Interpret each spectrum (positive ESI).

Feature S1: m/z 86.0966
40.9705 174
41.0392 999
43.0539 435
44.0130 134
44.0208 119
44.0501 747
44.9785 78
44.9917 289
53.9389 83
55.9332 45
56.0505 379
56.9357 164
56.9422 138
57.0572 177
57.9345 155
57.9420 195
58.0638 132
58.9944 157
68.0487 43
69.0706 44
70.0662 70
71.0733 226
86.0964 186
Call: Tentative composition C5H12N+. This spectrum alone may not be enough to confirm it.
Assigned peaks: 86.0964 C5H12N+ precursor | 69.0706 C5H9+ (loss of NH3) | 44.0501 C2H6N+ (loss of C3H6) | 43.0539 C3H7+ (loss of C2H5N) | 41.0392 C3H5+ (loss of C2H7N)

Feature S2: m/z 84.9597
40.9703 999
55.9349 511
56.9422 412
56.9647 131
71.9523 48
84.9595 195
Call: Reads as inorganic or metal-containing ion.

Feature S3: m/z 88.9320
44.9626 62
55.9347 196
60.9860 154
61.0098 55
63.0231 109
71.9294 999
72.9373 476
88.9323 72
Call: Reads as inorganic or metal-containing ion.

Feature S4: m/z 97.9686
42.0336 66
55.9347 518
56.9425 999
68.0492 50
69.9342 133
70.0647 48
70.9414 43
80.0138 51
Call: Reads as inorganic or metal-containing ion.

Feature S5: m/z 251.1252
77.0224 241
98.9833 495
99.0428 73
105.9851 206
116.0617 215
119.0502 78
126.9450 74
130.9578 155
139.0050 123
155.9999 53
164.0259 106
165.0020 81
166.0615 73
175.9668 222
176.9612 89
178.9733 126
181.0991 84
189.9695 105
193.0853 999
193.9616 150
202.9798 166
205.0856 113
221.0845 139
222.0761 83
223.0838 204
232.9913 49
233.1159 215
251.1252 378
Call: Tentative composition C12H20NaO4+.

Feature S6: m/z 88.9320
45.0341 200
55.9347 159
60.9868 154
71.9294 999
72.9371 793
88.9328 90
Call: Reads as inorganic or metal-containing ion.

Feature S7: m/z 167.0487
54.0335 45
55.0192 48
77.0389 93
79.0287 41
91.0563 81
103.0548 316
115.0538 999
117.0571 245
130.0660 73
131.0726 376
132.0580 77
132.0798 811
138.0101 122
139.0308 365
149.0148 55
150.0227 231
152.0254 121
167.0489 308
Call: Neutral losses: NH3 to 150.0227, HCl to 131.0726. By mass alone: 103.0548 C8H7+, 77.0389 C6H5+. Formula: undetermined. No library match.

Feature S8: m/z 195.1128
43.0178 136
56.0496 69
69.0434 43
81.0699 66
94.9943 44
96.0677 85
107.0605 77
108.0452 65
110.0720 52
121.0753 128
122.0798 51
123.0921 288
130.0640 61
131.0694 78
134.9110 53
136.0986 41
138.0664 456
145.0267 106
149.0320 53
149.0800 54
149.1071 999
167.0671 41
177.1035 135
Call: Likely formula C10H14N2O2 ([M+H]+, ion C10H15N2O2+).
Candidates for C10H14N2O2 [M+H]+, with the chance of each: CNc1ccc(NC(=O)C(C)O)cc1 (in silico) 0.09 | 3-ethyl-4-(1H-imidazol-5-ylmethyl)oxolan-2-one, CCC1C(=O)OCC1Cc1cnc[nH]1 0.06 | other 0.85
Assigned peaks: 149.1071 C9H13N2+ (loss of CH2O2) | 138.0664 C8H10O2+• | 130.0640 C9H8N+ (loss of CH7NO2) | 123.0921 C7H11N2+ (loss of C3H4O2) | 121.0753 C7H9N2+ (loss of C3H6O2) | 108.0452 C6H6NO+ (loss of C4H9NO) | 107.0605 C6H7N2+ (loss of C4H8O2) | 81.0699 C6H9+ | 56.0496 C3H6N+ | 43.0178 C2H3O+

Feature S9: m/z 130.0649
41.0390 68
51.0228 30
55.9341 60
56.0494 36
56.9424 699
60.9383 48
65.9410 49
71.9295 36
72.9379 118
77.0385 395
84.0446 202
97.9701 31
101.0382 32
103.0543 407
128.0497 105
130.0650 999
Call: The ion is C9H8N+.

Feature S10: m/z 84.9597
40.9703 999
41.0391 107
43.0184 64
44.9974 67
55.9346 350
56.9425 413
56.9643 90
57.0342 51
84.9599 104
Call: Reads as inorganic or metal-containing ion.

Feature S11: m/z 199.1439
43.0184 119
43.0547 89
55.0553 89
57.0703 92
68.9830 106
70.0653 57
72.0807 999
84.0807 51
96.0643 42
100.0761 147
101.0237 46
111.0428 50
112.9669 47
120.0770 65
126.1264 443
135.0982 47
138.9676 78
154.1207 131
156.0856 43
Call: Tentative composition C10H19N2O2+. This spectrum alone may not be enough to confirm it.
Candidates for C10H18N2O2 [M+H]+, with the chance of each: 3,6-Diisopropylpiperazine-2,5-dione, CC(C)C1NC(=O)C(C(C)C)NC1=O 0.17 | other 0.83
Assigned peaks: 100.0761 C5H10NO+ (loss of C5H9NO) | 84.0807 C5H10N+ | 72.0807 C4H10N+ | 70.0653 C4H8N+ | 57.0703 C4H9+ | 43.0547 C3H7+ | 43.0184 C2H3O+

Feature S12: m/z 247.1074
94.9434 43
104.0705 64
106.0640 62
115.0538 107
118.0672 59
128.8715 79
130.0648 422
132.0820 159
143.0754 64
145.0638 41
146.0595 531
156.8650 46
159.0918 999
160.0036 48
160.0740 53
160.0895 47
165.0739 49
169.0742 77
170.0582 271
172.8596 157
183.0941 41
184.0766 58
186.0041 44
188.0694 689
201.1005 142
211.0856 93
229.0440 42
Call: Neutral losses: CH2O2 to 201.1005. By mass alone: 159.0918 C10H11N2+, 130.0648 C9H8N+, 115.0538 C9H7+. Possible markers: 159.0918 (tryptophan immonium), 130.0648 (indole methylene). Formula: undetermined. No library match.

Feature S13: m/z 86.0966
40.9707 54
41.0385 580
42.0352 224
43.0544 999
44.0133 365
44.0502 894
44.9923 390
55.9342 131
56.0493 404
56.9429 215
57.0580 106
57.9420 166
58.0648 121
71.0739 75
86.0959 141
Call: Tentative composition C5H12N+. This spectrum alone may not be enough to confirm it.
Assigned peaks: 86.0959 C5H12N+ precursor | 58.0648 C3H8N+ (loss of C2H4) | 56.0493 C3H6N+ (loss of C2H6) | 44.0502 C2H6N+ (loss of C3H6) | 43.0544 C3H7+ (loss of C2H5N) | 41.0385 C3H5+ (loss of C2H7N)

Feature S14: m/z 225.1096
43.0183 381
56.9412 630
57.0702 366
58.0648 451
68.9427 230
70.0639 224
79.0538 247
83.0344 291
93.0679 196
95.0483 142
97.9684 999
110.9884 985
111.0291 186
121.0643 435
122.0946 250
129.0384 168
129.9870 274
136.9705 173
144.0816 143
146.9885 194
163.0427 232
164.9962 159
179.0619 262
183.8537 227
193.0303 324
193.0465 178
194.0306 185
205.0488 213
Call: Neutral losses: C5H8O4 to 93.0679. By mass alone: 58.0648 C3H8N+, 57.0702 C4H9+, 43.0183 C2H3O+. Formula: undetermined. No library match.

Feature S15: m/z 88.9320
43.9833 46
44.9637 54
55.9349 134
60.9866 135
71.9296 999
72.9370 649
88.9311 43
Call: Reads as inorganic or metal-containing ion.

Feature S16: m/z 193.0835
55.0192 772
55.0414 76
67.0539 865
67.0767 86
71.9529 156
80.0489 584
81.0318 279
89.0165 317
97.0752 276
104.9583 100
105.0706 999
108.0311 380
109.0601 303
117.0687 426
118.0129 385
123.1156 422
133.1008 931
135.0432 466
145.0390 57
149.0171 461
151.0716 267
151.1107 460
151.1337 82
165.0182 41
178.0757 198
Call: Tentative composition C9H14NaO3+. Much of the strong signal is not assigned to this ion.

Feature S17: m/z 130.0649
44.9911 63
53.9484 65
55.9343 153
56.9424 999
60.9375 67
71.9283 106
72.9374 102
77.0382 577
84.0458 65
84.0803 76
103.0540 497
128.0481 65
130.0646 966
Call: The ion is C9H8N+.

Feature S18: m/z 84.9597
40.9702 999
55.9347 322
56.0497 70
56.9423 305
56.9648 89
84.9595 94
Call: Reads as inorganic or metal-containing ion.

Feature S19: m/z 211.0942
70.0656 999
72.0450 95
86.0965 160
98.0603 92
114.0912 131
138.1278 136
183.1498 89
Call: By mass alone: 72.0450 C3H6NO+, 70.0656 C4H8N+. Possible markers: 70.0656 (proline immonium). Formula: undetermined. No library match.

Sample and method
Source: Homo sapiens
Acquired on: 6545 Q-TOF LC/MS
This injection: dose: 30 uL injection
Dataset: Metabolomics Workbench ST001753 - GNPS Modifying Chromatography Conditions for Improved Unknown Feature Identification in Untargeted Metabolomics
